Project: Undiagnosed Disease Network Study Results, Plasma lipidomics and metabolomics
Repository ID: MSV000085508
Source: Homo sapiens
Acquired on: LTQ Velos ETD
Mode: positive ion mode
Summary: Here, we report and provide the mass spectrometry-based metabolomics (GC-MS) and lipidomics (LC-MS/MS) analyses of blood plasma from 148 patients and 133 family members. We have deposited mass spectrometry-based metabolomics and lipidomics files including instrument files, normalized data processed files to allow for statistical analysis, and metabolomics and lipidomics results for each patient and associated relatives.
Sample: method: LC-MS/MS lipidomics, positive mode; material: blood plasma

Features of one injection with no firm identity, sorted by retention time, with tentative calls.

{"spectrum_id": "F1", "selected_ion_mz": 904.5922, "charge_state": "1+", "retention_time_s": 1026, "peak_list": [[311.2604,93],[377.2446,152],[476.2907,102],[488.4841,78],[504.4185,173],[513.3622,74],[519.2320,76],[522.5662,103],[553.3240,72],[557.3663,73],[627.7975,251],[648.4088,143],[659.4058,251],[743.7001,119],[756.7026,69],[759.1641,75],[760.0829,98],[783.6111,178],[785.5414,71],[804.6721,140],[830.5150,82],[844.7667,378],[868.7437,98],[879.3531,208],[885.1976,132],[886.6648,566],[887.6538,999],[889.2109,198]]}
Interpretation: Best ion formula, uncertain: C47H87NO13P+.

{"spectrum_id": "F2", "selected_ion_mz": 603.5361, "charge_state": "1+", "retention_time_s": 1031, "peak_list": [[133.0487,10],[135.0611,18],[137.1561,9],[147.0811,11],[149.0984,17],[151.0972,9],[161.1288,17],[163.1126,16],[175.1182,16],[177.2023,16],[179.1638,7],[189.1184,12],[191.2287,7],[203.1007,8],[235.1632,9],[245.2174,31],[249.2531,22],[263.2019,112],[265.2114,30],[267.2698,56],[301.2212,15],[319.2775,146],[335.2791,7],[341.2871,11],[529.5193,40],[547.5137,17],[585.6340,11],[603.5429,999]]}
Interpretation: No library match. No confident formula. By mass alone: 163.1126 C11H15O+, 161.1288 C7H17N2O2+.

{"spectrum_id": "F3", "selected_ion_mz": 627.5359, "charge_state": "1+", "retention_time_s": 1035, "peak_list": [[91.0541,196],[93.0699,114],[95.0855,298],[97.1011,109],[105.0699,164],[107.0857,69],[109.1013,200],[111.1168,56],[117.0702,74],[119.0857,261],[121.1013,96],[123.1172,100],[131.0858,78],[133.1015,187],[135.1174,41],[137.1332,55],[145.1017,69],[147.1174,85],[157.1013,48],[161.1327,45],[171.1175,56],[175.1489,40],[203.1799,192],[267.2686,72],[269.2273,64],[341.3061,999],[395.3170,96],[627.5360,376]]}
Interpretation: Best ion formula, uncertain: C41H71O4+.
Peaks:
- 627.5360 precursor
- 395.3170 C24H43O4+
- 341.3061 C21H41O3+
- 269.2273 C20H29+
- 267.2686 C18H35O+
- 203.1799 C15H23+
- 171.1175 C13H15+
- 161.1327 C12H17+
- 157.1013 C12H13+
- 147.1174 C11H15+
- 145.1017 C11H13+
- 137.1332 C10H17+
- 135.1174 C10H15+
- 133.1015 C10H13+
- 131.0858 C10H11+
- 123.1172 C9H15+
- 121.1013 C9H13+
- 119.0857 C9H11+
- 117.0702 C9H9+
- 111.1168 C8H15+
- 109.1013 C8H13+
- 107.0857 C8H11+
- 105.0699 C8H9+
- 97.1011 C7H13+
- 95.0855 C7H11+
- 93.0699 C7H9+
- 91.0541 C7H7+

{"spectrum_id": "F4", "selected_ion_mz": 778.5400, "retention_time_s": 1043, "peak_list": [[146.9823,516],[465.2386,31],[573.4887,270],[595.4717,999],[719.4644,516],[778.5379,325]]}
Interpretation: Best ion formula, uncertain: C42H78NNaO8P+. Likely class: Glycerophospholipids.
Peaks:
- 778.5379 precursor
- 719.4644 C39H69NaO8P+ (C3H9N lost)
- 146.9823 C2H5NaO4P+

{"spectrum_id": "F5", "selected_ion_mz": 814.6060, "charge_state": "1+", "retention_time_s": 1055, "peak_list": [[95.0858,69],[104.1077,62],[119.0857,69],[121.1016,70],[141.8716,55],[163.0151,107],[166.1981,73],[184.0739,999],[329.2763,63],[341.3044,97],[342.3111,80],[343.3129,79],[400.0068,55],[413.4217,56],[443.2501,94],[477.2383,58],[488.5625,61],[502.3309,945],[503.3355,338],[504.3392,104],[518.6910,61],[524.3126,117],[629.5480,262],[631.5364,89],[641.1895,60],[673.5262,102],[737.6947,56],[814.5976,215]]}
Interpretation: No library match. No confident formula. By mass alone: 121.1016 C9H13+, 119.0857 C9H11+, 104.1077 C5H14NO+, 95.0858 C7H11+.

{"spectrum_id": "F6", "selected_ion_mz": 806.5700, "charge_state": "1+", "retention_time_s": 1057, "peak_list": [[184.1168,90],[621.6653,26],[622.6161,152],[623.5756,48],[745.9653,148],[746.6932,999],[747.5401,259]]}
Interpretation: Best ion formula, uncertain: C46H81NO8P+. Some main peaks are unassigned, so the spectrum may be mixed.

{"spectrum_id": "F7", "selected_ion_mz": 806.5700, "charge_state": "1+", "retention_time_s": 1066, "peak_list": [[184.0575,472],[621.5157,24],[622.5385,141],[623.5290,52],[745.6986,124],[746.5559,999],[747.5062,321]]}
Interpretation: Best ion formula, uncertain: C46H81NO8P+.

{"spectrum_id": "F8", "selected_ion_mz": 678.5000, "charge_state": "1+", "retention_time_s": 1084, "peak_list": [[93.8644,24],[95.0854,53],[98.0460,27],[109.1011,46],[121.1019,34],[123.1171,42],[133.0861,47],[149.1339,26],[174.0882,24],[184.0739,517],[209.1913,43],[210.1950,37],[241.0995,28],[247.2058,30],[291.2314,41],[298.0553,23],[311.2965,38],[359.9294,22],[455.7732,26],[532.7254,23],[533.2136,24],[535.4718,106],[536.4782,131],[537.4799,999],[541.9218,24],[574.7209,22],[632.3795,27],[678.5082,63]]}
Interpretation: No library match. No confident formula. Mass differences fit C2H8NO4P to 537.4799. By mass alone: 95.0854 C7H11+.

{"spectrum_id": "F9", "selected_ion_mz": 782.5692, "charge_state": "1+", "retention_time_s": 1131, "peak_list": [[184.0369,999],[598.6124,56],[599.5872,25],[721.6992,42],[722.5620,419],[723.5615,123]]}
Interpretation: Probably PC 36:4, C44H80NO8P, as [M+H]+.
Peaks:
- 722.5620 C43H79O6P+•
- 184.0369 C4H11NO5P+

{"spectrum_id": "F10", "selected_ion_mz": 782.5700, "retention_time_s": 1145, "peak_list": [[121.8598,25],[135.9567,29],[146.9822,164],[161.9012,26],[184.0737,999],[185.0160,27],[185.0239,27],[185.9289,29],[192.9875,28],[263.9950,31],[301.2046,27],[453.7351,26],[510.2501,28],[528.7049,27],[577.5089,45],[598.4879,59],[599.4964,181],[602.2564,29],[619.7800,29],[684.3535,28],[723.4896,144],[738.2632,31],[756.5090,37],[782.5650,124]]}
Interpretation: Best ion formula, uncertain: C42H82NNaO8P+.
Peaks:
- 782.5650 precursor
- 146.9822 C2H5NaO4P+

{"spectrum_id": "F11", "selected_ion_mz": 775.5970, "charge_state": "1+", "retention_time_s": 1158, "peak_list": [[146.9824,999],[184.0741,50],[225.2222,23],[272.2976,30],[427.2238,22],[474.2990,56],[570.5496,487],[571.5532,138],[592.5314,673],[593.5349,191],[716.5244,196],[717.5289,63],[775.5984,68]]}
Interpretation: Best ion formula, uncertain: C42H84N2O8P+. A better scan would help confirm this.
Peaks:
- 775.5984 precursor
- 716.5244 C39H75NO8P+ (C3H9N lost)
- 592.5314 C37H70NO4+
- 474.2990 C24H45NO6P+
- 184.0741 C5H15NO4P+

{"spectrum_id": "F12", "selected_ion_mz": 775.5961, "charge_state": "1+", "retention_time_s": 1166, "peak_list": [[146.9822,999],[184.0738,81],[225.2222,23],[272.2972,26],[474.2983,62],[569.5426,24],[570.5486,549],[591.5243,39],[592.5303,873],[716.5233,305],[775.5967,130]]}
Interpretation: Best ion formula, uncertain: C42H84N2O8P+. A better scan would help confirm this.
Peaks:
- 775.5967 precursor
- 716.5233 C39H75NO8P+ (C3H9N lost)
- 592.5303 C37H70NO4+
- 570.5486 C35H72NO4+
- 474.2983 C24H45NO6P+
- 184.0738 C5H15NO4P+

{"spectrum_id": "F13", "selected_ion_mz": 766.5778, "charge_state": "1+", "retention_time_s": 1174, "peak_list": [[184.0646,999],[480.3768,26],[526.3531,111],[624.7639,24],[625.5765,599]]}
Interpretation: Best ion formula, uncertain: C44H81NO7P+. A better scan would help confirm this.

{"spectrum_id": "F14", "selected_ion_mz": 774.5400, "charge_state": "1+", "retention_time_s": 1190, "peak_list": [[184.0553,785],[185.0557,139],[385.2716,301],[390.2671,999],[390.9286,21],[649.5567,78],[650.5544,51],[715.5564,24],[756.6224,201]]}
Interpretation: Best ion formula, uncertain: C45H77NO7P+. A better scan would help confirm this.

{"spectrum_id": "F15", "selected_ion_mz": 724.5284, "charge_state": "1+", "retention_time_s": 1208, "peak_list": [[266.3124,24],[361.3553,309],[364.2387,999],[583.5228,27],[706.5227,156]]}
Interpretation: Best ion formula, uncertain: C41H75NO7P+. Likely class: Glycerophospholipids. A better scan would help confirm this.

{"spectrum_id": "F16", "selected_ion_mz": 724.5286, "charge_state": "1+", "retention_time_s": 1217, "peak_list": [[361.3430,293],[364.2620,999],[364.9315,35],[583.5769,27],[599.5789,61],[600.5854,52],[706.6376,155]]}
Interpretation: Best ion formula, uncertain: C41H75NO7P+. Likely class: Glycerophospholipids.
Peaks:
- 364.2620 C18H39NO4P+

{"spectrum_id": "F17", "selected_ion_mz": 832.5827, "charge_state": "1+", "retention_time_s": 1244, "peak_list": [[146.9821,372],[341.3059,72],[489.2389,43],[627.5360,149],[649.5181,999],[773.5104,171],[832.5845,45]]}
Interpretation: A weak lead: PC 38:4, C46H84NO8P, [M+Na]+.
Peaks:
- 832.5845 precursor
- 773.5104 C43H75NaO8P+ (C3H9N lost)
- 489.2389 C25H39NaO6P+
- 341.3059 C21H41O3+
- 146.9821 C2H5NaO4P+

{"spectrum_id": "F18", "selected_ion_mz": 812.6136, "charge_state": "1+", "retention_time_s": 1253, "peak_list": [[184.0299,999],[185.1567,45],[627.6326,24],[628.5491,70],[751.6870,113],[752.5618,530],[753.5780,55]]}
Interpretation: Composition C46H87NO8P+; not identified further. A better scan would help confirm this.

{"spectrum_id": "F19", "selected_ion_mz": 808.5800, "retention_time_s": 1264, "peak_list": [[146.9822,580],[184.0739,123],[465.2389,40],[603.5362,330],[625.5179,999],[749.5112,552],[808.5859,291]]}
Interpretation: Best ion formula, uncertain: C44H84NNaO8P+. Likely class: Glycerophospholipids.
Peaks:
- 808.5859 precursor
- 749.5112 C41H75NaO8P+ (C3H9N lost)
- 465.2389 C23H39NaO6P+
- 146.9822 C2H5NaO4P+
